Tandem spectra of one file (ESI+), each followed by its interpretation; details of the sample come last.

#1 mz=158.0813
VERY STRONG (> 60 %): 90.9767, 73.0287 [C3H5O2+], 158.0814 [C7H12NO3+ (precursor)]
STRONG (25–60 %): 86.0602 [C4H8NO+]
MEDIUM (5–25 %): 102.0914 [C5H12NO+], 87.0441 [C4H7O2+], 100.0756 [C5H10NO+]
WEAK (≤ 5 %): 57.0704 [C4H9+], 112.0756
Annotation?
Best ion formula, uncertain: C7H12NO3+. Observed at 6.5 min.

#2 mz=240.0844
VERY STRONG (> 60 %): 172.0971 [C8H14NO3+], 87.0442 [C4H7O2+]
STRONG (25–60 %): 158.0816 [C7H12NO3+]
MEDIUM (5–25 %): 173.1008, 240.0836 [C9H15NNaO5+ (precursor)], 89.0599 [C4H9O2+], 73.0287 [C3H5O2+]
WEAK (≤ 5 %): 86.0602 [C4H8NO+], 133.0863 [C6H13O3+], 62.9823
Annotation?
Likely formula C9H15NO5 ([M+Na]+, ion C9H15NNaO5+). Another ion of the same compound would help confirm this. Observed at 6.7 min.

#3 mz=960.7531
VERY STRONG (> 60 %): 89.0598 [C4H9O2+]
STRONG (25–60 %): 133.0861 [C6H13O3+]
MEDIUM (5–25 %): 71.0862 [C5H11+], 57.0705 [C4H9+], 85.1015 [C6H13+], 87.0442 [C4H7O2+], 117.0913 [C6H13O2+], 73.0651 [C4H9O+], 177.1128 [C8H17O4+], 97.1010 [C7H13+], 865.9143
WEAK (≤ 5 %): 83.0857 [C6H11+], 134.0891, 447.3443
Annotation?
Likely formula C50H102O15 ([M+NH4]+, ion C50H106NO15+). Observed at 6.3 min.
Possible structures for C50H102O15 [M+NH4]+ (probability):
CCCCCCCCCCCCCCCCCCCCCCOCCOCCOCCOCCOCCOCCOCCOCCOCCOCCOCCOCCOCCOCCO (in silico) (0.15)
other (0.85)

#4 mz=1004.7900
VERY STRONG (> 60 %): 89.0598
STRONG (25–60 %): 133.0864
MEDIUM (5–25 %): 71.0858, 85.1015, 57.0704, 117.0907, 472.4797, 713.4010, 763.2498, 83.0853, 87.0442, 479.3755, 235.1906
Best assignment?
Small ions: 133.0864 C6H13O3+, 89.0598 C4H9O2+, 87.0442 C4H7O2+, 85.1015 C6H13+, 83.0853 C6H11+, 71.0858 C5H11+, 57.0704 C4H9+. No confident formula. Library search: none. Observed at 6.3 min.

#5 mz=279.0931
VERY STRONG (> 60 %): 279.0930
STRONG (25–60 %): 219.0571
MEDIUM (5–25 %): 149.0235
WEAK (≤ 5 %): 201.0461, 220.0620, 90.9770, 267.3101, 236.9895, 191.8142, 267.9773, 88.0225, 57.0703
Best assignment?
Ion formula C18H16OP+; adduct and structure open. This scan alone may not settle the call. Observed at 6.5 min.

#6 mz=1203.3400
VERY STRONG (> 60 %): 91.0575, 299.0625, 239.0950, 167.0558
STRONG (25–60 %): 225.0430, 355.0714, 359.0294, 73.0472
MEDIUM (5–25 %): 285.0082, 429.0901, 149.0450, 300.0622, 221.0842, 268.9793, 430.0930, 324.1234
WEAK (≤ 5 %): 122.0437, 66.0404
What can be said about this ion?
Reads as siloxane background ion. Observed at 6.5 min.

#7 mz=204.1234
VERY STRONG (> 60 %): 87.0442 [C4H7O2+]
MEDIUM (5–25 %): 144.1020 [C7H14NO2+], 204.1245 [C9H18NO4+ (precursor)], 158.0811 [C7H12NO3+], 73.0287 [C3H5O2+], 162.9979, 90.9768, 88.0478, 135.0031
WEAK (≤ 5 %): 101.0599 [C5H9O2+]
Best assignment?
Best ion formula, uncertain: C9H18NO4+. Observed at 6.6 min.

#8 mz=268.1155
VERY STRONG (> 60 %): 186.1127 [C9H16NO3+], 172.0970 [C8H14NO3+], 101.0598 [C5H9O2+]
STRONG (25–60 %): 87.0442 [C4H7O2+], 90.9767
MEDIUM (5–25 %): 268.1153 [C11H19NNaO5+ (precursor)], 98.9843, 187.1160, 73.0287 [C3H5O2+], 158.9643, 132.9873, 208.0939 [C9H15NNaO3+], 173.1007
WEAK (≤ 5 %): 194.0795
Identity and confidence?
Likely formula C11H19NO5 ([M+Na]+, ion C11H19NNaO5+). Another ion of the same compound would help confirm this. Observed at 6.5 min.

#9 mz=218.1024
VERY STRONG (> 60 %): 158.0813 [C7H12NO3+], 87.0441 [C4H7O2+], 73.0287 [C3H5O2+]
STRONG (25–60 %): 80.9481, 82.9451, 90.9767
MEDIUM (5–25 %): 148.9823, 86.0603 [C4H8NO+], 172.0969 [C8H14NO3+], 120.9872, 101.0597 [C5H9O2+], 159.0845, 112.0756 [C6H10NO+]
Which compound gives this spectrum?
Likely formula C9H15NO5 ([M+H]+, ion C9H16NO5+). Observed at 6.4 min.
Possible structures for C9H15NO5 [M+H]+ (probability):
2-[2-acetyloxyethyl(formyl)amino]ethyl acetate, CC(=O)OCCN(C=O)CCOC(C)=O (0.11)
other (0.89)

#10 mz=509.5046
VERY STRONG (> 60 %): 282.2783 [C18H36NO+], 254.2477 [C16H32NO+]
STRONG (25–60 %): 253.2639 [C16H33N2+], 281.2940 [C18H37N2+]
MEDIUM (5–25 %): 271.2743 [C16H35N2O+], 255.2509, 299.3051 [C18H39N2O+], 283.2823, 509.5045 [C32H65N2O2+ (precursor)], 90.9766, 254.2726
WEAK (≤ 5 %): 310.3089, 85.1011 [C6H13+], 440.2381, 89.0595, 133.9860, 389.9886, 133.0860
Identity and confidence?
[M+H]+ of C32H64N2O2; probably N-[2-(tetradecanoylamino)ethyl]hexadecanamide, CCCCCCCCCCCCCCCC(=O)NCCNC(=O)CCCCCCCCCCCCC or a near isomer. Observed at 6.7 min.
Possible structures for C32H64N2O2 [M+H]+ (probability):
N-[2-(tetradecanoylamino)ethyl]hexadecanamide, CCCCCCCCCCCCCCCC(=O)NCCNC(=O)CCCCCCCCCCCCC (0.77)
other (0.23)

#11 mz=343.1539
VERY STRONG (> 60 %): 163.0757 [C10H11O2+], 105.0337 [C7H5O+]
STRONG (25–60 %): 107.9671
MEDIUM (5–25 %): 90.9768, 164.0796, 89.0602
WEAK (≤ 5 %): 148.9822, 80.9480, 301.0727, 87.0441, 133.0862, 202.8731, 91.0543
What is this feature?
Tentatively Di(propylene glycol) dibenzoate, CC(COCC(C)OC(=O)c1ccccc1)OC(=O)c1ccccc1 (C20H22O5, [M+H]+). Likely class: Benzene and substituted derivatives. Observed at 6.5 min.
Possible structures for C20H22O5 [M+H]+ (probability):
Di(propylene glycol) dibenzoate, CC(COCC(C)OC(=O)c1ccccc1)OC(=O)c1ccccc1 (0.59)
2-(2-benzoyloxypropoxy)propyl benzoate, CC(COC(=O)c1ccccc1)OCC(C)OC(=O)c1ccccc1 (0.11)
3-(3-benzoyloxypropoxy)propyl benzoate, O=C(OCCCOCCCOC(=O)c1ccccc1)c1ccccc1 (0.10)
2-(1-benzoyloxypropan-2-yloxy)propyl benzoate, CC(COC(=O)c1ccccc1)OC(C)COC(=O)c1ccccc1 (0.09)
other (0.11)

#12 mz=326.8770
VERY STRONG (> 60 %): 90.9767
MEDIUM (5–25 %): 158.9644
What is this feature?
Probably not a sample metabolite as such: salt cluster ion, C2H6O6Cl2Na4K+. Observed at 6.3 min.

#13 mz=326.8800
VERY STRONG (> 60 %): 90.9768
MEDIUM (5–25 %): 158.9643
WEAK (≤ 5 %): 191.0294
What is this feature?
Reads as inorganic or metal-containing ion. This scan alone may not settle the call. Observed at 6.7 min.

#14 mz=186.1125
VERY STRONG (> 60 %): 101.0598 [C5H9O2+]
STRONG (25–60 %): 87.0442 [C4H7O2+], 186.1131 [C9H16NO3+ (precursor)]
MEDIUM (5–25 %): 121.9663, 117.9798, 116.9720, 114.9560, 119.9754, 115.9641, 60.0449 [C2H6NO+], 102.0630, 132.9669
WEAK (≤ 5 %): 57.0339 [C3H5O+], 161.9695, 118.9676, 116.9519, 86.0601, 134.9624
Which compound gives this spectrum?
Best ion formula, uncertain: C9H16NO3+. Observed at 6.6 min.

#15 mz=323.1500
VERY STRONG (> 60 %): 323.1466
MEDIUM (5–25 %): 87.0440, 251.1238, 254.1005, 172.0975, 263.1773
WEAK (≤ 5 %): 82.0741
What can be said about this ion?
Small ions: 172.0975 C8H14NO3+, 87.0440 C4H7O2+. No confident formula. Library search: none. Observed at 6.2 min.

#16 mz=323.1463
VERY STRONG (> 60 %): 323.1468 [C15H24NaO6+ (precursor)]
MEDIUM (5–25 %): 87.0443 [C4H7O2+]
WEAK (≤ 5 %): 251.1252 [C12H20NaO4+], 172.0976, 255.0587, 270.2281, 287.2365, 115.0760 [C6H11O2+], 215.0815, 195.0963, 54.0145, 97.1012 [C7H13+]
Identity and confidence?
Best ion formula, uncertain: C15H24NaO6+. This scan alone may not settle the call. Observed at 6.4 min.

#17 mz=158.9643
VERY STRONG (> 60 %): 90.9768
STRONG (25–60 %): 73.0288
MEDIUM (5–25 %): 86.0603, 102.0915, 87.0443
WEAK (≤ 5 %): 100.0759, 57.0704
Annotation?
No confident formula. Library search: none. Observed at 6.7 min.

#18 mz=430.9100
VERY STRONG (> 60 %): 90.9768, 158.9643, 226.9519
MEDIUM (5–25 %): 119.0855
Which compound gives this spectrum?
Reads as inorganic or metal-containing ion. Observed at 6.7 min.

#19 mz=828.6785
VERY STRONG (> 60 %): 89.0598
STRONG (25–60 %): 133.0860, 57.0704 [C4H9+]
MEDIUM (5–25 %): 71.0858 [C5H11+], 85.1014 [C6H13+], 177.1131, 73.0654 [C4H9O+], 97.1016 [C7H13+]
WEAK (≤ 5 %): 117.0914 [C6H13O2+], 447.3438, 87.0446, 760.2320, 517.7469
Identity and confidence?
Best ion formula, uncertain: C44H94NO12+. Observed at 6.4 min.
Possible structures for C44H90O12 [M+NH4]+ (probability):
CCCCCCCCCCCCCCCCCCCCCCOCCOCCOCCOCCOCCOCCOCCOCCOCCOCCOCCO (in silico) (0.17)
other (0.83)

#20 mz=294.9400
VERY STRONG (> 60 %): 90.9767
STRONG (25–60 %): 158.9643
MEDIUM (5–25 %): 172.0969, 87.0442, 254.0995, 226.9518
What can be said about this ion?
Reads as inorganic or metal-containing ion. Observed at 6.7 min.

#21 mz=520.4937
VERY STRONG (> 60 %): 89.0598
STRONG (25–60 %): 133.0862, 195.1224 [C8H19O5+]
MEDIUM (5–25 %): 148.9827, 90.9769, 503.4679 [C30H63O5+], 57.0704 [C4H9+], 71.0859 [C5H11+], 85.1015 [C6H13+], 226.9517, 177.1122, 73.0287 [C3H5O2+], 260.1656, 504.4732
Best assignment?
[M+NH4]+ of C30H62O5; a weak lead is 2-[2-[2-(2-docosoxyethoxy)ethoxy]ethoxy]ethanol, CCCCCCCCCCCCCCCCCCCCCCOCCOCCOCCOCCO or something close to it. Observed at 6.5 min.
Possible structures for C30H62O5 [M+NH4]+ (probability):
2-[2-[2-(2-docosoxyethoxy)ethoxy]ethoxy]ethanol, CCCCCCCCCCCCCCCCCCCCCCOCCOCCOCCOCCO (0.56)
other (0.44)

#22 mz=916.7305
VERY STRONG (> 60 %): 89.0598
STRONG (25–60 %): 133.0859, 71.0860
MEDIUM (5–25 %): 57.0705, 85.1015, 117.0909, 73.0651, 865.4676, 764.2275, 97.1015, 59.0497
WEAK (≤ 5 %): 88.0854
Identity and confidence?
Small ions: 97.1015 C7H13+, 89.0598 C4H9O2+, 85.1015 C6H13+, 73.0651 C4H9O+, 71.0860 C5H11+, 59.0497 C3H7O+, 57.0705 C4H9+. No confident formula. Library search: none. Observed at 6.4 min.

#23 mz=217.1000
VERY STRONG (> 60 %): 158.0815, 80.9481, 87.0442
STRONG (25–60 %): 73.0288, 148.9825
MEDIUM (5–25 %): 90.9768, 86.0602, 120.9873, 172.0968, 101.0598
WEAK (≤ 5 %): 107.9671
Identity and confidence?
Small ions: 87.0442 C4H7O2+, 86.0602 C4H8NO+, 73.0288 C3H5O2+. No confident formula. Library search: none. Observed at 6.5 min.

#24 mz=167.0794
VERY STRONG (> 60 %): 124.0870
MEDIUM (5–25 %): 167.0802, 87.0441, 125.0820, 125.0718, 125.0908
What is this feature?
Small ions: 125.0820 C5H9N4+, 125.0718 C6H9N2O+, 87.0441 C4H7O2+. No confident formula. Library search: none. Observed at 6.2 min.

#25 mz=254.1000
VERY STRONG (> 60 %): 172.0971 [C8H14NO3+]
STRONG (25–60 %): 87.0442 [C4H7O2+]
MEDIUM (5–25 %): 254.1000 [C10H17NNaO5+ (precursor)], 173.1009, 194.0789 [C8H13NNaO3+]
What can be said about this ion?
Tentatively 2-[acetyl(2-acetyloxyethyl)amino]ethyl acetate, CC(=O)OCCN(CCOC(C)=O)C(C)=O (C10H17NO5, [M+Na]+). Observed at 6.7 min.
Possible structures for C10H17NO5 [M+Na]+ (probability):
2-[acetyl(2-acetyloxyethyl)amino]ethyl acetate, CC(=O)OCCN(CCOC(C)=O)C(C)=O (0.65)
other (0.35)

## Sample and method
Source: Homo sapiens
Mass spectrometer: Q Exactive
Sample: extract: ethanol-water (9:1); material: arm skin swab; time: day 4; method: C18 reverse phase, positive ESI, Q Exactive
Keywords: SEED, untargeted metabolomics, fecal
Repository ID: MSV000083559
